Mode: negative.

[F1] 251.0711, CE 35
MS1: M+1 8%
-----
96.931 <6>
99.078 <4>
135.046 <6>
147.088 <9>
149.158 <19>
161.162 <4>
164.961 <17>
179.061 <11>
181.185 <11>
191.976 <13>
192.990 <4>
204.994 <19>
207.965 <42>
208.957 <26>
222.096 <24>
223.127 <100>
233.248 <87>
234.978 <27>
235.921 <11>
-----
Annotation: Tentative composition C16H11O3-. This scan alone may not settle the call. tR 77.1 min.

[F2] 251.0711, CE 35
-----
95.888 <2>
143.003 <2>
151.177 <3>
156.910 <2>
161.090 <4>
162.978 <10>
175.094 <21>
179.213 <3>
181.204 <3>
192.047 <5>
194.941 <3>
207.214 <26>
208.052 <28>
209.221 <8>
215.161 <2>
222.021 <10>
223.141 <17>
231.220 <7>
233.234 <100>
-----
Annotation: Tentative composition C16H11O3-. tR 77.6 min.

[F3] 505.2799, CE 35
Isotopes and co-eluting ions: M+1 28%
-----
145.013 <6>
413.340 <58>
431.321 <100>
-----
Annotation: Ion formula C28H41O8-; adduct and structure open. This scan alone may not settle the call. Some main peaks are unassigned, so the spectrum may be mixed. tR 77.7 min.

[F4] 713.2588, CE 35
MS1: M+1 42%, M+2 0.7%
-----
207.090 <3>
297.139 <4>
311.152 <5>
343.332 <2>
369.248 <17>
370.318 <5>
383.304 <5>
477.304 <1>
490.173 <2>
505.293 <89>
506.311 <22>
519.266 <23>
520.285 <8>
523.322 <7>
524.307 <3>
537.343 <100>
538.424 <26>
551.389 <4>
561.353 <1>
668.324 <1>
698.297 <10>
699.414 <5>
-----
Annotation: Ion formula C40H41O12-; adduct and structure open. This scan alone may not settle the call. Some main peaks are unassigned, so the spectrum may be mixed. tR 76.2 min.

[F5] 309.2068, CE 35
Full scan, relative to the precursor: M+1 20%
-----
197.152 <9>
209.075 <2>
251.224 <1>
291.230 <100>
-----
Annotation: Ion formula C18H29O4-; adduct and structure open. This scan alone may not settle the call. Some main peaks are unassigned, so the spectrum may be mixed. tR 75.8 min.

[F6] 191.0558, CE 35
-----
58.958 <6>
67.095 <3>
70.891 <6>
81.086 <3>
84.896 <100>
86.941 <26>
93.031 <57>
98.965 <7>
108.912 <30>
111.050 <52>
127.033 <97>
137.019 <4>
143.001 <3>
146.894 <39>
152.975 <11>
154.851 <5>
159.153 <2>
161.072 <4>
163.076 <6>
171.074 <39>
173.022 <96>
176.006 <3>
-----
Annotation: Ion C7H11O6-, likely [M-H]- of C7H12O6; structure open. Some main peaks are unassigned, so the spectrum may be mixed. tR 77.1 min.

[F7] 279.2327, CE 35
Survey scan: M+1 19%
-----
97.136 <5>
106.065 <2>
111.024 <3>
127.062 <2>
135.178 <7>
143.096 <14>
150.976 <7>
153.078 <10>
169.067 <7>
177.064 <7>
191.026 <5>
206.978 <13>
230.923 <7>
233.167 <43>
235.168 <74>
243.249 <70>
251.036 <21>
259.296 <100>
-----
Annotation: Tentative composition C18H31O2-. Some main peaks are unassigned, so the spectrum may be mixed. tR 78.5 min.

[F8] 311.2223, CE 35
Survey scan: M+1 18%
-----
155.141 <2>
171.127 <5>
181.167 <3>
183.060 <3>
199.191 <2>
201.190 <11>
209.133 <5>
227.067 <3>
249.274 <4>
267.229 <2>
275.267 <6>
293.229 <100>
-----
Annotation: Tentative composition C18H31O4-. This scan alone may not settle the call. Some main peaks are unassigned, so the spectrum may be mixed. tR 76.8 min.

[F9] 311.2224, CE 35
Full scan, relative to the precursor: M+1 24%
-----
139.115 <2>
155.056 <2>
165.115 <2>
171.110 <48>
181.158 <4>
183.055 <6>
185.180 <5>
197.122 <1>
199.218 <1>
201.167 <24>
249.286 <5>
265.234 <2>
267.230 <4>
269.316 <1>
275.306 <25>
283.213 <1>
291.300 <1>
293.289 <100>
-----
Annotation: Tentative composition C18H31O4-. This scan alone may not settle the call. Some main peaks are unassigned, so the spectrum may be mixed. tR 78.2 min.

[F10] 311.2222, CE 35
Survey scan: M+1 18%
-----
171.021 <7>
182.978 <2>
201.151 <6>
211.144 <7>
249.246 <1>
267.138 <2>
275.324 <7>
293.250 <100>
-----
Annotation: Tentative composition C18H31O4-. Some main peaks are unassigned, so the spectrum may be mixed. tR 75.5 min.

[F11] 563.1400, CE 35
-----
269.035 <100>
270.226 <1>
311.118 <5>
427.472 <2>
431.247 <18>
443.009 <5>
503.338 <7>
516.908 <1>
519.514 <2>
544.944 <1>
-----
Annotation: Tentative composition C26H27O14-. Some main peaks are unassigned, so the spectrum may be mixed. The spectrum may be mixed. tR 77.5 min.

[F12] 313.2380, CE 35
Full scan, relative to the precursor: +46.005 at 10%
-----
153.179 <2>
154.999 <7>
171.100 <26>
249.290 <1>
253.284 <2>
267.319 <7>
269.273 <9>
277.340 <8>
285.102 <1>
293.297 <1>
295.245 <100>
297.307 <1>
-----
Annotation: Tentative composition C18H33O4-. This scan alone may not settle the call. Some main peaks are unassigned, so the spectrum may be mixed. tR 76.1 min.

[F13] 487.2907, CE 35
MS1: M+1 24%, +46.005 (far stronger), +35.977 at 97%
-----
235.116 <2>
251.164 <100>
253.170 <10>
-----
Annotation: Tentative composition C25H43O9-. This ion alone may not settle the call. tR 77.4 min.
Peak formulas, by exact mass: 251.164 C15H23O3-

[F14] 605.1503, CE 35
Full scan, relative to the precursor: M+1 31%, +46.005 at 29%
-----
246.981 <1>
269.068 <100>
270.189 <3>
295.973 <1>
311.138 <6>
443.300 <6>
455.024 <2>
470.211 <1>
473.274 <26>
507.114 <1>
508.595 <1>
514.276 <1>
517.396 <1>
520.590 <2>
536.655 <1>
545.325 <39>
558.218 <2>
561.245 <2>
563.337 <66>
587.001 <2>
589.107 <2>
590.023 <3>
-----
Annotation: Ion formula C28H29O15-; adduct and structure open. Some main peaks are unassigned, so the spectrum may be mixed. tR 76.1 min.

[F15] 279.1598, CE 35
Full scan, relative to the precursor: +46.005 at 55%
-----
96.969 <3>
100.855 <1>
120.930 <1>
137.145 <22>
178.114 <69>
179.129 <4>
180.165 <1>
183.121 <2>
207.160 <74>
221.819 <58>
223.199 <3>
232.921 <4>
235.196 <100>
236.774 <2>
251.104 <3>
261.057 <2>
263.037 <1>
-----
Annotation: Tentative composition C16H23O4-. Some main peaks are unassigned, so the spectrum may be mixed. tR 76.8 min.

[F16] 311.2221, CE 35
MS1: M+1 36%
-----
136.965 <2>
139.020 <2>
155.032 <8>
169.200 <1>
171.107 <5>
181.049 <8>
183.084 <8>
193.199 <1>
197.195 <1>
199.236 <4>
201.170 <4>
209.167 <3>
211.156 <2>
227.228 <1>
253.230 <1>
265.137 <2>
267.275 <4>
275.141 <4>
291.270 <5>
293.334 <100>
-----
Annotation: Tentative composition C18H31O4-. This scan alone may not settle the call. Some main peaks are unassigned, so the spectrum may be mixed. tR 77.5 min.

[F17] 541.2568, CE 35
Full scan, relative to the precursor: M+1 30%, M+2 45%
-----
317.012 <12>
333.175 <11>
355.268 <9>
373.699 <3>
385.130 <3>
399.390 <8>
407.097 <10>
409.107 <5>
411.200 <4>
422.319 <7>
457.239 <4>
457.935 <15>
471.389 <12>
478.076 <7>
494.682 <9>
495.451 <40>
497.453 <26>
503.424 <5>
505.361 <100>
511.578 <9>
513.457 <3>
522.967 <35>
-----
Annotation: Tentative composition C28H42ClO8-. This ion alone may not settle the call. Some main peaks are unassigned, so the spectrum may be mixed. tR 76.8 min.

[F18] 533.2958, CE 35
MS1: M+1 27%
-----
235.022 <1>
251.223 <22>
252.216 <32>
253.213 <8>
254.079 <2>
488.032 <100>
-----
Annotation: Ion formula C26H45O11-; adduct and structure open. This scan alone may not settle the call. Some main peaks are unassigned, so the spectrum may be mixed. tR 77.3 min.

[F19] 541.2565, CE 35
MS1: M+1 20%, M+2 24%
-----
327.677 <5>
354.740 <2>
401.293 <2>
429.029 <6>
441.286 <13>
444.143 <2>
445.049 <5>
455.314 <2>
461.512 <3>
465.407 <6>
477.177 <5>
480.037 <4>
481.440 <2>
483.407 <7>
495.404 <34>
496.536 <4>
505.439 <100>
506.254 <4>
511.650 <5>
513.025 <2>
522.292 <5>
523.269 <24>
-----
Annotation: Tentative composition C28H42ClO8-. This ion alone may not settle the call. Some main peaks are unassigned, so the spectrum may be mixed. tR 77.9 min.

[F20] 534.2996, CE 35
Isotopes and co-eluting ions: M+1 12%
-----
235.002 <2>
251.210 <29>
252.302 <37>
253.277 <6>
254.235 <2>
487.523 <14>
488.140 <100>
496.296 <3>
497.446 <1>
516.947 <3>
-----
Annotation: Ion formula C26H45O11-; adduct and structure open. What was isolated is the M+1 isotope of that ion. tR 77.2 min.

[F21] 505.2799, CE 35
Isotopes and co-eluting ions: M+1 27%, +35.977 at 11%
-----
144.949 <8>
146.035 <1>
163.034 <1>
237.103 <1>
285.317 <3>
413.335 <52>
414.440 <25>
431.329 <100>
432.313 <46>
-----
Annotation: Ion formula C28H41O8-; adduct and structure open. This scan alone may not settle the call. Some main peaks are unassigned, so the spectrum may be mixed. tR 76.7 min.

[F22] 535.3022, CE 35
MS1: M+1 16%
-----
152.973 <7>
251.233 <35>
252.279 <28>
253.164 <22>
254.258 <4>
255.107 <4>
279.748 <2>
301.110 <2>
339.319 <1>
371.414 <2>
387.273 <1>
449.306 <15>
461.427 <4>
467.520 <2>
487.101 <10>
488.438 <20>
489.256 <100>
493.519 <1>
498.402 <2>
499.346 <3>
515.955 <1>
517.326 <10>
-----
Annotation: Tentative composition C26H45O11-. What was isolated is the M+2 isotope of that ion. tR 77.4 min.

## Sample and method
Listed for the study as a whole: Petroselinum crispum, blank sample
MS platform: LTQ-FT (Thermo Fisher Scientific)
Sample metadata: tissue: shoot; cultivar: Paramount; organism: Petroselinum crispum; treatment: cultivation shelf grown, 15N labeled
Study: LC-MS analysis of parsley
